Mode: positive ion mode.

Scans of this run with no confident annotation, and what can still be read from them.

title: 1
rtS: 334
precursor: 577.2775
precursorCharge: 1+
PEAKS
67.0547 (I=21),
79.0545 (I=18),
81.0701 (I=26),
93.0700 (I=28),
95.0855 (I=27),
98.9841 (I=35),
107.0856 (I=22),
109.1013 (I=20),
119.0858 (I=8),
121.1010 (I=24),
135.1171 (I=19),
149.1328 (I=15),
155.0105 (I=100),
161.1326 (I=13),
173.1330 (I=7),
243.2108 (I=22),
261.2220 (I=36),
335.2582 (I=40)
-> Best ion formula, uncertain: C27H46O11P+. (p = 0.78).
Annotated peaks: 67.0547 C5H7+; 79.0545 C6H7+; 81.0701 C6H9+; 93.0700 C7H9+; 95.0855 C7H11+; 98.9841 H4O4P+; 107.0856 C8H11+; 109.1013 C8H13+; 119.0858 C9H11+; 121.1010 C9H13+; 135.1171 C10H15+; 149.1328 C11H17+; 155.0105 C3H8O5P+; 161.1326 C12H17+; 173.1330 C13H17+; 243.2108 C18H27+; 261.2220 C18H29O+; 335.2582 C21H35O3+

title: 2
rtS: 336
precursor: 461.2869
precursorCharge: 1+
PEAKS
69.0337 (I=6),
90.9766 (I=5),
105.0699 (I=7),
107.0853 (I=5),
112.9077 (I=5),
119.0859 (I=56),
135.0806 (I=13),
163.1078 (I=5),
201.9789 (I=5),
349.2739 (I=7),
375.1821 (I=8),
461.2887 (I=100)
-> Fragments with one fitting formula: 163.1078 C6H15N2O3+, 135.0806 C9H11O+, 119.0859 C9H11+, 107.0853 C8H11+, 105.0699 C8H9+, 69.0337 C4H5O+. Ranked ion formulas (unconfirmed): C23H37N6O4+, score 0.12.

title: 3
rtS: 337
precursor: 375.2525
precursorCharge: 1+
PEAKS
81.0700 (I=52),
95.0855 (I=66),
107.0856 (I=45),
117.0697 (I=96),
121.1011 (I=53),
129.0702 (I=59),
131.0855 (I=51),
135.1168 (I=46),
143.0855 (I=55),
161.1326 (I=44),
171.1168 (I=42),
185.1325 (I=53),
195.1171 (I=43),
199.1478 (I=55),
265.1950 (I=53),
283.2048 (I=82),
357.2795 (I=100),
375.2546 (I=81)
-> The ion is C23H35O4+. (p = 0.93).
Annotated peaks: 81.0700 C6H9+; 95.0855 C7H11+; 107.0856 C8H11+; 117.0697 C9H9+; 121.1011 C9H13+; 129.0702 C10H9+; 131.0855 C10H11+; 135.1168 C10H15+; 143.0855 C11H11+; 161.1326 C12H17+; 171.1168 C13H15+; 185.1325 C14H17+ (loss of C9H18O4); 195.1171 C15H15+ (loss of C8H20O4); 199.1478 C15H19+ (loss of C8H16O4); 265.1950 C20H25+ (loss of C3H10O4); 283.2048 C20H27O+ (loss of C3H8O3); 375.2546 C23H35O4+ precursor

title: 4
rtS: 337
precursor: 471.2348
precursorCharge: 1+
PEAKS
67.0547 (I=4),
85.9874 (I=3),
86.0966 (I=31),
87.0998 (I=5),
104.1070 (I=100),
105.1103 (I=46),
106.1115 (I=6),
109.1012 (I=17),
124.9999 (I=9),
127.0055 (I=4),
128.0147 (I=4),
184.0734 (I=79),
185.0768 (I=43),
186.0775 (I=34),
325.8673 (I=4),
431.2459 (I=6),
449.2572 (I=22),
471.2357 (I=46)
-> Fragments with one fitting formula: 109.1012 C8H13+, 104.1070 C5H14NO+, 86.0966 C5H12N+. Often a marker: 104.1070 (choline); isomers are possible.

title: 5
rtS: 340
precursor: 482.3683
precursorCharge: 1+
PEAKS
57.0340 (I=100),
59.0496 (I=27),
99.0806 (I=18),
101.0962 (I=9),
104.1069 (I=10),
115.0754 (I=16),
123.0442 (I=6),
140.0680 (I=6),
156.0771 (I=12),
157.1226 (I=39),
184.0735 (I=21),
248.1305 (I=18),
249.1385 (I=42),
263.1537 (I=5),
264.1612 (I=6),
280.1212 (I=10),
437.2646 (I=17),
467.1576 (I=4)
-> Fragments with one fitting formula: 157.1226 C9H17O2+, 123.0442 C7H7O2+, 115.0754 C6H11O2+, 104.1069 C5H14NO+, 101.0962 C6H13O+, 99.0806 C6H11O+, 59.0496 C3H7O+, 57.0340 C3H5O+.

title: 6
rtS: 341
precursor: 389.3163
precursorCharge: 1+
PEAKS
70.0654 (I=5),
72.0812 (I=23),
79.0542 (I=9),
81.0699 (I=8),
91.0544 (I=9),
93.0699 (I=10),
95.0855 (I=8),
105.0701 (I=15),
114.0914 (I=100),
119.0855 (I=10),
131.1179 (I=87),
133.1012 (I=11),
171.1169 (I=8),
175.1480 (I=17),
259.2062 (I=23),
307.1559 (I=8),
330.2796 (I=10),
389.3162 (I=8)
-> Best ion formula, uncertain: C24H41N2O2+. This ion alone may not settle the call. (p = 0.51).
Annotated peaks: 70.0654 C4H8N+; 72.0812 C4H10N+; 79.0542 C6H7+; 81.0699 C6H9+; 91.0544 C7H7+; 93.0699 C7H9+; 95.0855 C7H11+; 105.0701 C8H9+; 114.0914 C6H12NO+; 119.0855 C9H11+; 131.1179 C6H15N2O+; 133.1012 C10H13+; 171.1169 C13H15+; 175.1480 C13H19+; 259.2062 C18H27O+ (loss of C6H14N2O); 330.2796 C22H36NO+ (loss of C2H5NO); 389.3162 C24H41N2O2+ precursor

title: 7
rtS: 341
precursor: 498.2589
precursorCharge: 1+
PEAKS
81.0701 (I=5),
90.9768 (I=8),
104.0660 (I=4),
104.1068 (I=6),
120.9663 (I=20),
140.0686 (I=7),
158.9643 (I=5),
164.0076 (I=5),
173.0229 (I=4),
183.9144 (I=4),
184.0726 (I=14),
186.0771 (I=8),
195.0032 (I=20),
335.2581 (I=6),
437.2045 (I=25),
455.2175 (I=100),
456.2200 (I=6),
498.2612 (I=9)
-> A weak lead: LPE 18:3, C23H42NO7P, [M+Na]+. (p = 0.60).
Annotated peaks: 81.0701 C6H9+; 104.1068 C5H14NO+; 140.0686 C5H11NNaO2+; 164.0076 C2H8NNaO4P+; 186.0771 C8H12NO4+; 195.0032 C3H9NaO6P+; 335.2581 C21H35O3+ (loss of C2H7NNaO4P); 437.2045 C21H35NaO6P+ (loss of C2H7NO); 455.2175 C21H37NaO7P+ (loss of C2H5N); 498.2612 C23H42NNaO7P+ precursor

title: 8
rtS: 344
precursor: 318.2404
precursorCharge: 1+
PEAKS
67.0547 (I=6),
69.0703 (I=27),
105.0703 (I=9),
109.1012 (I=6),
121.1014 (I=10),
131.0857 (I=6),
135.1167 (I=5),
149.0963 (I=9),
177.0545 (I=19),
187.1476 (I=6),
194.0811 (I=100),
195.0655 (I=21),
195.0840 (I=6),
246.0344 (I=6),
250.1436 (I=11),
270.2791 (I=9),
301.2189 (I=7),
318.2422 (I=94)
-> Fragments with one fitting formula: 135.1167 C10H15+, 121.1014 C9H13+, 109.1012 C8H13+, 105.0703 C8H9+, 69.0703 C5H9+, 67.0547 C5H7+.

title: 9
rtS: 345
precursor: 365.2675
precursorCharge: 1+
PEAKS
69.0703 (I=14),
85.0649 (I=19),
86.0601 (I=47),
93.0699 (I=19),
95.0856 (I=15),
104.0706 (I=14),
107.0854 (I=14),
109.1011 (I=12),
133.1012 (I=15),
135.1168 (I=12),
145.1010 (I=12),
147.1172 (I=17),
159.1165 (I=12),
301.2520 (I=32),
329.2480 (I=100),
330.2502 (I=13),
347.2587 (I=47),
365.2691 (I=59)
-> C22H37O4+; most likely C22H36O4 as [M+H]+. No structure assigned. (p = 0.86).
Ranked candidates for C22H36O4 [M+H]+: Ciprostene (calcium salt), CCCCCC(O)C=CC1C(O)CC2(C)CC(=CCCCC(=O)O)CC12 0.16; 8-(5,6-diformyl-4-hexylcyclohex-2-en-1-yl)octanoic acid, CCCCCCC1C=CC(CCCCCCCC(=O)O)C(C=O)C1C=O 0.04; not listed 0.80
Annotated peaks: 69.0703 C5H9+; 85.0649 C5H9O+; 93.0699 C7H9+; 95.0856 C7H11+; 107.0854 C8H11+; 109.1011 C8H13+; 133.1012 C10H13+; 135.1168 C10H15+; 145.1010 C11H13+; 147.1172 C11H15+; 159.1165 C12H15+; 301.2520 C21H33O+ (loss of CH2O2 + H2O); 329.2480 C22H33O2+ (loss of 2 H2O); 347.2587 C22H35O3+ (loss of H2O); 365.2691 C22H37O4+ precursor

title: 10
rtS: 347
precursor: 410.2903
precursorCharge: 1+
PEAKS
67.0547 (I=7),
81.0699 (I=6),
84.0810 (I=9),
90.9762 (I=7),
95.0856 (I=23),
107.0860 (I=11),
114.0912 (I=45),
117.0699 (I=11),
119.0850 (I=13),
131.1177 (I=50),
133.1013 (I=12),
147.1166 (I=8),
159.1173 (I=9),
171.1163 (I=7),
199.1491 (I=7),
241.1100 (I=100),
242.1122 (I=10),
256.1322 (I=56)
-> Best ion formula, uncertain: C23H40NO5+.

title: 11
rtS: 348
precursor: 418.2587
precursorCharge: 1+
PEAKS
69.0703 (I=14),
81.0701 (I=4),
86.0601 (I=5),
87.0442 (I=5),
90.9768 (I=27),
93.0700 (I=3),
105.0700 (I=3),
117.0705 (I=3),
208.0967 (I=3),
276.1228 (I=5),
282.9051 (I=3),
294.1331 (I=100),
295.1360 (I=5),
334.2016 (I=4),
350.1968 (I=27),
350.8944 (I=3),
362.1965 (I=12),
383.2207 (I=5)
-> Losses from the precursor: C4H8 to 362.1965, C5H8 to 350.1968. Ranked ion formulas (unconfirmed): C24H36NO5+, score 0.61. Under C24H36NO5+: peaks explained: 383.2207 C24H31O4+, 362.1965 C20H28NO5+, 350.1968 C19H28NO5+, 334.2016 C19H28NO4+, 294.1331 C15H20NO5+, 276.1228 C15H18NO4+, 87.0442 C4H7O2+, 69.0703 C5H9+.

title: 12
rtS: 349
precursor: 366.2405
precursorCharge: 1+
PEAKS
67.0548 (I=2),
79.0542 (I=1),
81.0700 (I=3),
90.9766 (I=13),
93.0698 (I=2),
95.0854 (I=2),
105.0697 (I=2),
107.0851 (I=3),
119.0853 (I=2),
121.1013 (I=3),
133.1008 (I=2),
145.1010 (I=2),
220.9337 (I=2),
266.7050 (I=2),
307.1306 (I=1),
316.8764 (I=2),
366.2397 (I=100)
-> Fragments with one fitting formula: 145.1010 C11H13+, 133.1008 C10H13+, 121.1013 C9H13+, 119.0853 C9H11+, 107.0851 C8H11+, 105.0697 C8H9+, 95.0854 C7H11+, 93.0698 C7H9+, 81.0700 C6H9+, 79.0542 C6H7+, 67.0548 C5H7+.

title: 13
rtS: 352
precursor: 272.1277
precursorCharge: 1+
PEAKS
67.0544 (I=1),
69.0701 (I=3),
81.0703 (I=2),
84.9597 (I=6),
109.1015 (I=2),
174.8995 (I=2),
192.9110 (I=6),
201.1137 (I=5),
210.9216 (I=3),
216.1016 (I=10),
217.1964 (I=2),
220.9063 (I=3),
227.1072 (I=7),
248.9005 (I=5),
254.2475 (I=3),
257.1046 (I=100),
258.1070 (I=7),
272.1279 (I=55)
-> C16H18NO3+; most likely C16H17NO3 as [M+H]+. No structure assigned. (p = 0.84).
Ranked candidates for C16H17NO3 [M+H]+: Illudinine, COc1c2c(c(C(=O)O)c3ccncc13)CC(C)(C)C2 0.13; not listed 0.87
Annotated peaks: 216.1016 C13H14NO2+ (loss of C3H4O); 227.1072 C15H15O2+ (loss of CH3NO); 257.1046 C15H15NO3+•; 272.1279 C16H18NO3+ precursor

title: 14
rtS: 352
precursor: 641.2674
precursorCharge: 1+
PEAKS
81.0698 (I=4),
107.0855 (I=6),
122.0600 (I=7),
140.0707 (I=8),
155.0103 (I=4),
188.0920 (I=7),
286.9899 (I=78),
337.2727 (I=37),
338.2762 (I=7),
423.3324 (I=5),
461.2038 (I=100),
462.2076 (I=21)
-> Losses from the precursor: C6H12O6 to 461.2038. Fragments with one fitting formula: 107.0855 C8H11+.

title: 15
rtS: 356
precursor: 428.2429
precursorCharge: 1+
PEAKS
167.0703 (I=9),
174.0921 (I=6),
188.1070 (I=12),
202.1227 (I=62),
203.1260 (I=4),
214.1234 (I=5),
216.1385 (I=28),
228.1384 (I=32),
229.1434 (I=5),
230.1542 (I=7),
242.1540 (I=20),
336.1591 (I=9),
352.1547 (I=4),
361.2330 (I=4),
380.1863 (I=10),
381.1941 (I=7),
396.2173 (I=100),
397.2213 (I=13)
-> Best ion formula, uncertain: C25H34NO5+. (p = 0.79).
Annotated peaks: 167.0703 C9H11O3+; 174.0921 C11H12NO+; 188.1070 C12H14NO+; 202.1227 C13H16NO+; 214.1234 C14H16NO+; 216.1385 C14H18NO+; 228.1384 C15H18NO+; 230.1542 C15H20NO+ (loss of C10H14O4); 242.1540 C16H20NO+ (loss of C9H14O4); 380.1863 C23H26NO4+ (loss of C2H8O); 396.2173 C24H30NO4+ (loss of CH4O)

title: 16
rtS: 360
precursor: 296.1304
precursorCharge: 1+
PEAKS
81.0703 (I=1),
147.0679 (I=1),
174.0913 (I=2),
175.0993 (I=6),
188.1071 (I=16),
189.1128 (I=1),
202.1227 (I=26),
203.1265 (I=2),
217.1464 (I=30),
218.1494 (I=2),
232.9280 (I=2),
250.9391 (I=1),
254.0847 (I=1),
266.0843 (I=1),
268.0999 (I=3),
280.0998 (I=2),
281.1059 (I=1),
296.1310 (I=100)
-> Losses from the precursor: C2H4 to 268.0999. Ranked ion formulas (unconfirmed): C15H22NO3S+, score 0.39.

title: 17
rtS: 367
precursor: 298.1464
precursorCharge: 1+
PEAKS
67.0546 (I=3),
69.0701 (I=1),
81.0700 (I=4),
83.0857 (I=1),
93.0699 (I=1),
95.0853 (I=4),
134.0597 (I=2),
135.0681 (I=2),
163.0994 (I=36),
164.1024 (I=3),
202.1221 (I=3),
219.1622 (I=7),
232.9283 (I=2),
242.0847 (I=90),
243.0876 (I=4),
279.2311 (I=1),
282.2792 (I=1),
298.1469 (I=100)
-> Losses from the precursor: C4H8 to 242.0847. Ranked ion formulas (unconfirmed): C15H24NO3S+, score 0.71. Top candidate: [M+H]+ of C15H23NO3S. Under C15H24NO3S+: peaks explained: 242.0847 C11H16NO3S+, 95.0853 C7H11+.

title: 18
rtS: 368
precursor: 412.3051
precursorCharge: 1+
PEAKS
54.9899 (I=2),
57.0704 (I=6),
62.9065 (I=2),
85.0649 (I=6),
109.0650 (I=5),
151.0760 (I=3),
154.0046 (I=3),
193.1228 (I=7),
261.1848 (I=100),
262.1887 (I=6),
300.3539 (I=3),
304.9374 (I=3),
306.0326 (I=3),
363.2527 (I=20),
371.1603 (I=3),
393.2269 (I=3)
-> Best ion formula, uncertain: C23H42NO5+. This ion alone may not settle the call. Much of the strong signal is not assigned to this ion.

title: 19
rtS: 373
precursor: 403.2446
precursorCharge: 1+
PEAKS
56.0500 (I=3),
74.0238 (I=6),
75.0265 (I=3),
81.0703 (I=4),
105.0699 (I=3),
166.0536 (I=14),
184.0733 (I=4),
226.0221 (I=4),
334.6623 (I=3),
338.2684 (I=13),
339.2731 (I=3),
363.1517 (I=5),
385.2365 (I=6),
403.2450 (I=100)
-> Fragments with one fitting formula: 105.0699 C8H9+, 81.0703 C6H9+, 74.0238 C2H4NO2+, 56.0500 C3H6N+.

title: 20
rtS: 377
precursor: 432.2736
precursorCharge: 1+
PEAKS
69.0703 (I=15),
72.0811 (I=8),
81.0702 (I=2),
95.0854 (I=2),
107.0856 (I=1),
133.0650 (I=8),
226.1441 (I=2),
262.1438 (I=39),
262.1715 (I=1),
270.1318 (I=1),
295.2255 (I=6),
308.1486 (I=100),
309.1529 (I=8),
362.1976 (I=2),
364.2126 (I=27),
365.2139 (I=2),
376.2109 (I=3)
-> C25H38NO5+; most likely C25H37NO5 as [M+H]+. No structure assigned. (p = 0.71).
Annotated peaks: 69.0703 C5H9+; 72.0811 C4H10N+; 133.0650 C9H9O+; 262.1438 C15H20NO3+ (loss of C10H18O2); 295.2255 C18H31O3+ (loss of C7H7NO2); 308.1486 C16H22NO5+ (loss of C9H16); 364.2126 C20H30NO5+ (loss of C5H8)

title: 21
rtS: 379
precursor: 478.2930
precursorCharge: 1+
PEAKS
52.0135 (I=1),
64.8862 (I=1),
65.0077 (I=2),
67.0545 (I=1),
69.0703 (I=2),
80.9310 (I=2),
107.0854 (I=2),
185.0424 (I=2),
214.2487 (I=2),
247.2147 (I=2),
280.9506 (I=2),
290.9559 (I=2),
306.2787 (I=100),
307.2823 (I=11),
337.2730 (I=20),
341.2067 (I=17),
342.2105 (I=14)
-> Tentatively GP-NAE 18:2, CCCCCC=CCC=CCCCCCCCC(=O)NCCOP(=O)(O)OCC(O)CO or a related isomer (C23H44NO7P, [M+H]+). Likely class: Glycerophospholipids. (p = 0.62).
Ranked candidates for C23H44NO7P [M+H]+: GP-NAE 18:2, CCCCCC=CCC=CCCCCCCCC(=O)NCCOP(=O)(O)OCC(O)CO 0.62; not listed 0.38
Annotated peaks: 306.2787 C20H36NO+ (loss of C3H9O6P); 337.2730 C21H37O3+ (loss of C2H8NO4P)

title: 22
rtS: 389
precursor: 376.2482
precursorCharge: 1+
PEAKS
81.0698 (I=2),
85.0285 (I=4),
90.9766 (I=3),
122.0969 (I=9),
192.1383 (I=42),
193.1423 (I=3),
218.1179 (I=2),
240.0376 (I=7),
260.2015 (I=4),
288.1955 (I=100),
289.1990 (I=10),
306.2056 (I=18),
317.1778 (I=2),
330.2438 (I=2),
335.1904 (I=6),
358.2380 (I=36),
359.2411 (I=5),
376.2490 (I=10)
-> Likely Neotuberostemonine, CCC1C2CCCCN3C(C4CC(C)C(=O)O4)CC(C4C(C)C(=O)OC14)C23 (C22H33NO4, [M+H]+). Likely class: Organooxygen compounds. (p = 0.81).
Ranked candidates for C22H33NO4 [M+H]+: Neotuberostemonine, CCC1C2CCCCN3C(C4CC(C)C(=O)O4)CC(C4C(C)C(=O)OC14)C23 0.81; not listed 0.19
Annotated peaks: 85.0285 C4H5O2+; 122.0969 C8H12N+; 192.1383 C12H18NO+ (loss of C10H16O3); 260.2015 C17H26NO+ (loss of C5H8O3); 288.1955 C18H26NO2+ (loss of C4H8O2); 306.2056 C18H28NO3+ (loss of C4H6O); 358.2380 C22H32NO3+ (loss of H2O); 376.2490 C22H34NO4+ precursor

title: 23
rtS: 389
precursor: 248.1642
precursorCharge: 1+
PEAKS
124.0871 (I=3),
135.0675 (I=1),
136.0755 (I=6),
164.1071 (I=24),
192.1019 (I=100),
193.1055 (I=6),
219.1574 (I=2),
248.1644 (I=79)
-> C15H22NO2+; most likely C15H21NO2 as [M+H]+. No structure assigned. (p = 0.86).
Annotated peaks: 136.0755 C8H10NO+ (loss of C7H12O); 164.1071 C10H14NO+ (loss of C5H8O); 192.1019 C11H14NO2+ (loss of C4H8); 248.1644 C15H22NO2+ precursor

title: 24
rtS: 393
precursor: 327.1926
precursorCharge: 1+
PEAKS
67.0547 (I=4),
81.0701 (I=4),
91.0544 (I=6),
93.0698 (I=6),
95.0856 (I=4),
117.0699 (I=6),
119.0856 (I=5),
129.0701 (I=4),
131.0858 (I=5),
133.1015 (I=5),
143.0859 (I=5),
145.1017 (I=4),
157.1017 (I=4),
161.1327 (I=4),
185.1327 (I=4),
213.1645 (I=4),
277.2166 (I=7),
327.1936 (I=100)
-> C19H28NaO3+; most likely C19H28O3 as [M+Na]+. No structure assigned. (p = 0.83).
Annotated peaks: 67.0547 C5H7+; 81.0701 C6H9+; 91.0544 C7H7+; 93.0698 C7H9+; 95.0856 C7H11+; 117.0699 C9H9+; 119.0856 C9H11+; 129.0701 C10H9+ (loss of C9H19NaO3); 131.0858 C10H11+ (loss of C9H17NaO3); 133.1015 C10H13+ (loss of C9H15NaO3); 143.0859 C11H11+ (loss of C8H17NaO3); 145.1017 C11H13+ (loss of C8H15NaO3); 157.1017 C12H13+ (loss of C7H15NaO3); 161.1327 C12H17+ (loss of C7H11NaO3); 185.1327 C14H17+ (loss of C5H11NaO3); 213.1645 C16H21+ (loss of C3H7NaO3); 327.1936 C19H28NaO3+ precursor

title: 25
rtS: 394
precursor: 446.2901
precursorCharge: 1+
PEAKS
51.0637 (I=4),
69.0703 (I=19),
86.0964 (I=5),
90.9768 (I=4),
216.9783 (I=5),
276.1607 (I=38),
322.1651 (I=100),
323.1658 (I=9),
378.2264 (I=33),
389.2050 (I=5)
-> Losses from the precursor: C5H8 to 378.2264. Ranked ion formulas (unconfirmed): C26H40NO5+, score 0.85. Top candidate: [M+H]+ of C26H39NO5. Under C26H40NO5+: fragments: 378.2264 C21H32NO5+, 322.1651 C17H24NO5+, 276.1607 C16H22NO3+, 86.0964 C5H12N+, 69.0703 C5H9+.
